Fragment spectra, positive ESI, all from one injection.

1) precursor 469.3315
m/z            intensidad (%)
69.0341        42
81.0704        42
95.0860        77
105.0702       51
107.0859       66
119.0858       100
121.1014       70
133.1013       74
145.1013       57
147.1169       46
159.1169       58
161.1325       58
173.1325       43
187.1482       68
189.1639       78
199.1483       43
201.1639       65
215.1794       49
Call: By mass alone: 173.1325 C13H17+, 161.1325 C12H17+, 159.1169 C12H15+, 147.1169 C11H15+, 145.1013 C11H13+, 133.1013 C10H13+, 119.0858 C9H11+, 107.0859 C8H11+, 105.0702 C8H9+, 95.0860 C7H11+, 81.0704 C6H9+, 69.0341 C4H5O+. RT 257 s.

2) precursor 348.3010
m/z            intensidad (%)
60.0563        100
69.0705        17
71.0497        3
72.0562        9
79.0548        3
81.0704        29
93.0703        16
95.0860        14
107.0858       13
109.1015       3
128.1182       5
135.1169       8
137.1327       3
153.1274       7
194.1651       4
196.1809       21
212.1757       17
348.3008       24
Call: By mass alone: 153.1274 C10H17O+, 107.0858 C8H11+, 95.0860 C7H11+, 93.0703 C7H9+, 81.0704 C6H9+, 72.0562 C2H6N3+, 69.0705 C5H9+. RT 257 s.

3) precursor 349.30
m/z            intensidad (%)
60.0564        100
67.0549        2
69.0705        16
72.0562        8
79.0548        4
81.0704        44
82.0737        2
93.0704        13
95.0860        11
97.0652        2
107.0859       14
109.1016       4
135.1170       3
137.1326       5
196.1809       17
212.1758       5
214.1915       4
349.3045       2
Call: By mass alone: 137.1326 C10H17+, 107.0859 C8H11+, 95.0860 C7H11+, 93.0704 C7H9+, 81.0704 C6H9+, 69.0705 C5H9+. RT 258 s.

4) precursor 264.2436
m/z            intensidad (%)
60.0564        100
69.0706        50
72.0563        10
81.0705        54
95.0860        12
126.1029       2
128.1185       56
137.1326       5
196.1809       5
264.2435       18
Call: By mass alone: 128.1185 C6H14N3+, 95.0860 C7H11+, 81.0705 C6H9+, 69.0706 C5H9+. RT 259 s.

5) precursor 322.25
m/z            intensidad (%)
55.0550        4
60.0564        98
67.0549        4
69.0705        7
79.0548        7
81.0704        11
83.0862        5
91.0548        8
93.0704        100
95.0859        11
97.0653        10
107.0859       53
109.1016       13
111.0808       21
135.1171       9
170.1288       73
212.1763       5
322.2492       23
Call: By mass alone: 170.1288 C8H16N3O+, 111.0808 C7H11O+, 109.1016 C8H13+, 107.0859 C8H11+, 97.0653 C6H9O+, 95.0859 C7H11+, 93.0704 C7H9+, 91.0548 C7H7+, 81.0704 C6H9+, 79.0548 C6H7+, 69.0705 C5H9+. RT 259 s.

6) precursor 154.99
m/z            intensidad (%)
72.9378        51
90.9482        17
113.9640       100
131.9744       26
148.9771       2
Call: Reads as inorganic or metal-containing ion. RT 260 s.

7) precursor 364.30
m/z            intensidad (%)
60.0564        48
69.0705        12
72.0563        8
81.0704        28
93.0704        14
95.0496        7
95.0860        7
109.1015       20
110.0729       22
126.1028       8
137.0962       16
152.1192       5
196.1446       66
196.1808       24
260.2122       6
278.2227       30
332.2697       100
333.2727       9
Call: By mass alone: 137.0962 C9H13O+, 126.1028 C6H12N3+, 109.1015 C8H13+, 95.0860 C7H11+, 95.0496 C6H7O+, 93.0704 C7H9+, 81.0704 C6H9+, 69.0705 C5H9+. RT 260 s.

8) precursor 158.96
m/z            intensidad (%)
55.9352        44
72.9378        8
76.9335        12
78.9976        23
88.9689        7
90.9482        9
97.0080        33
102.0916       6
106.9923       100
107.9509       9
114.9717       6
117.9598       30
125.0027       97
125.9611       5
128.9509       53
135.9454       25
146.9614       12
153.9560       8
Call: Reads as calcium adduct ion (CaC4H2NO2Na+). RT 260 s.

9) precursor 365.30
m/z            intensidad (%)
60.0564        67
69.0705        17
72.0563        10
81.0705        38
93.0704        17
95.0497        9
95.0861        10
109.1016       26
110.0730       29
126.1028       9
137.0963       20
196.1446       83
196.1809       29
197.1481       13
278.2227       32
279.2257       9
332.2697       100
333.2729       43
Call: By mass alone: 137.0963 C9H13O+, 126.1028 C6H12N3+, 109.1016 C8H13+, 95.0861 C7H11+, 95.0497 C6H7O+, 93.0704 C7H9+, 81.0705 C6H9+, 69.0705 C5H9+. RT 261 s.

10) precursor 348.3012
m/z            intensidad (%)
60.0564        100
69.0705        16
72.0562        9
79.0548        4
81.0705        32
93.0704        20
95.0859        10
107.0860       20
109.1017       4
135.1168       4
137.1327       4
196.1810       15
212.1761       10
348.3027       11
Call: By mass alone: 107.0860 C8H11+, 95.0859 C7H11+, 93.0704 C7H9+, 81.0705 C6H9+, 69.0705 C5H9+. RT 261 s.

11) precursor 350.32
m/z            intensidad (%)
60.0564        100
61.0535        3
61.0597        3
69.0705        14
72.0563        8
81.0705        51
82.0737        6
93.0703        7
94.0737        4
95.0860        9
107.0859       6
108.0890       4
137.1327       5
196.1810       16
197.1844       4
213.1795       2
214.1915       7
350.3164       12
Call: By mass alone: 137.1327 C10H17+, 107.0859 C8H11+, 95.0860 C7H11+, 93.0703 C7H9+, 81.0705 C6H9+, 69.0705 C5H9+. RT 261 s.

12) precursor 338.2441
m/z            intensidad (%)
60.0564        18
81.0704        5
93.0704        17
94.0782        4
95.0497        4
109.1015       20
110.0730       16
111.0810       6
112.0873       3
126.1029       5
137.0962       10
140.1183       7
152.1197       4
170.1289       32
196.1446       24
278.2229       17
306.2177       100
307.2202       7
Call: By mass alone: 170.1289 C8H16N3O+, 140.1183 C7H14N3+, 137.0962 C9H13O+, 111.0810 C7H11O+, 109.1015 C8H13+, 93.0704 C7H9+, 81.0704 C6H9+. RT 261 s.

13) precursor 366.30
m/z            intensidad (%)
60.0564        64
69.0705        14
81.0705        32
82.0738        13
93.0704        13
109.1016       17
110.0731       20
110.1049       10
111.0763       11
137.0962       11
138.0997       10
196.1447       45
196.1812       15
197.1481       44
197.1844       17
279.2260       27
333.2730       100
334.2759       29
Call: By mass alone: 137.0962 C9H13O+, 109.1016 C8H13+, 93.0704 C7H9+, 81.0705 C6H9+, 69.0705 C5H9+. RT 261 s.

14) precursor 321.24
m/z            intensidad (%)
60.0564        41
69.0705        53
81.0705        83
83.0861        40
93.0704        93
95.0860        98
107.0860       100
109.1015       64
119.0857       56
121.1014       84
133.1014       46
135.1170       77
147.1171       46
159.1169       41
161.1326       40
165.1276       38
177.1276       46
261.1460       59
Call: By mass alone: 119.0857 C9H11+, 109.1015 C8H13+, 107.0860 C8H11+, 95.0860 C7H11+, 93.0704 C7H9+, 83.0861 C6H11+, 81.0705 C6H9+, 69.0705 C5H9+. RT 262 s.

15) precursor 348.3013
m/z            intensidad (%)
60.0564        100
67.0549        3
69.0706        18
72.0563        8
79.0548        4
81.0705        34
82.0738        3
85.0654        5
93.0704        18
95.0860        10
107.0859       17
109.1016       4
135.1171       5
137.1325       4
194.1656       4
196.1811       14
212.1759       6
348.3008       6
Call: By mass alone: 107.0859 C8H11+, 95.0860 C7H11+, 93.0704 C7H9+, 81.0705 C6H9+, 69.0706 C5H9+. RT 262 s.

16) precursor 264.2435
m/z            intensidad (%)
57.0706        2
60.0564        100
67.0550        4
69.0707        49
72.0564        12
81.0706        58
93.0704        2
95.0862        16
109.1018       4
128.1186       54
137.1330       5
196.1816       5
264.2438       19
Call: By mass alone: 128.1186 C6H14N3+, 95.0862 C7H11+, 81.0706 C6H9+. RT 262 s.

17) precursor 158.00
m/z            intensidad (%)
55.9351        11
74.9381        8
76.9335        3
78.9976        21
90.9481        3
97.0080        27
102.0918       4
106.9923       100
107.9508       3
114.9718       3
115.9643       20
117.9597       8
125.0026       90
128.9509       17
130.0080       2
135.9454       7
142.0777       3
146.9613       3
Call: Reads as inorganic or metal-containing ion. A better scan would help confirm this. RT 263 s.

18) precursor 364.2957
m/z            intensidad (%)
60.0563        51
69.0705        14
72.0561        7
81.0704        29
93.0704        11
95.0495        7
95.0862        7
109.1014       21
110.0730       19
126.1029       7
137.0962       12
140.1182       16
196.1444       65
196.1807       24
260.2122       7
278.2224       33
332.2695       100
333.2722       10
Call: By mass alone: 140.1182 C7H14N3+, 137.0962 C9H13O+, 126.1029 C6H12N3+, 109.1014 C8H13+, 95.0862 C7H11+, 95.0495 C6H7O+, 93.0704 C7H9+, 81.0704 C6H9+, 72.0561 C2H6N3+, 69.0705 C5H9+. RT 264 s.

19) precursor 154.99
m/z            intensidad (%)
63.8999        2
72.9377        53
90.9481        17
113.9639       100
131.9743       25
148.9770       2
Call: Reads as inorganic or metal-containing ion. RT 264 s.

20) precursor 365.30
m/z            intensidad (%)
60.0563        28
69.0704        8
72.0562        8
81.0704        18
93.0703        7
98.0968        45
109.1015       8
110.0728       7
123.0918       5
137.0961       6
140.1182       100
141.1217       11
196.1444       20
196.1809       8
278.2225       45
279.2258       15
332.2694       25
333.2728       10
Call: Ion formula probably C21H38N3O2+. What was isolated is the M+1 isotope of that ion. RT 264 s.

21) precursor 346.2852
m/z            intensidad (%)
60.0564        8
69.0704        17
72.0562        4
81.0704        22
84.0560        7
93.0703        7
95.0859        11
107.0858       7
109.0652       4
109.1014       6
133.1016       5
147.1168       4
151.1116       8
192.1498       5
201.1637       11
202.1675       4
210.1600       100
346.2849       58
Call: By mass alone: 151.1116 C10H15O+, 109.1014 C8H13+, 107.0858 C8H11+, 95.0859 C7H11+, 93.0703 C7H9+, 84.0560 C3H6N3+, 81.0704 C6H9+, 69.0704 C5H9+. RT 264 s.

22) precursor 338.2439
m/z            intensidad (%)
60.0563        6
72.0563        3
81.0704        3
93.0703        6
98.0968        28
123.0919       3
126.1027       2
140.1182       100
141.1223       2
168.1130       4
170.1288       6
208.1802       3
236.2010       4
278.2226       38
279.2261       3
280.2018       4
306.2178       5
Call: By mass alone: 170.1288 C8H16N3O+, 140.1182 C7H14N3+, 98.0968 C6H12N+, 93.0703 C7H9+. RT 265 s.

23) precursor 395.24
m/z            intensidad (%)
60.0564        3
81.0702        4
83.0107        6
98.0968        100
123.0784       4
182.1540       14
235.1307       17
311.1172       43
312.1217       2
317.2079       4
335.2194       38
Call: By mass alone: 98.0968 C6H12N+. RT 265 s.

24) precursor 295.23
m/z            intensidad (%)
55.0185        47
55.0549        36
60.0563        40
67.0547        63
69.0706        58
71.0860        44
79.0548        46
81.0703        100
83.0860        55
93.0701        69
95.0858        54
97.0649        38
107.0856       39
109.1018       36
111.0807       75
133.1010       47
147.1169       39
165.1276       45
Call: By mass alone: 95.0858 C7H11+, 93.0701 C7H9+, 83.0860 C6H11+, 81.0703 C6H9+, 79.0548 C6H7+, 71.0860 C5H11+, 69.0706 C5H9+, 67.0547 C5H7+, 55.0185 C3H3O+. RT 266 s.

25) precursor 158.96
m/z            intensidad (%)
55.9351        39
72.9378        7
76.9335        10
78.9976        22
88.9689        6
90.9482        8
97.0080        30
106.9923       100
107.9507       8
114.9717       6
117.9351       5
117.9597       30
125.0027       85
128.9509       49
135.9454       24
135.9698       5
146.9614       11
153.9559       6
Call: Reads as calcium adduct ion (CaC4H2NO2Na+). RT 266 s.

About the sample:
Source: Euphorbiaceae
MS platform: Q-Exactive Plus
Preparation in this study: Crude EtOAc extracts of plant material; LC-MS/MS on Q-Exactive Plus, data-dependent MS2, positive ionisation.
This injection: extract: ethyl acetate; method: Q-Exactive Plus, ddMS2, positive mode; material: plant crude extract; setting: New Caledonia
Study: New Caledonian Euphorbiaceae part2
Repository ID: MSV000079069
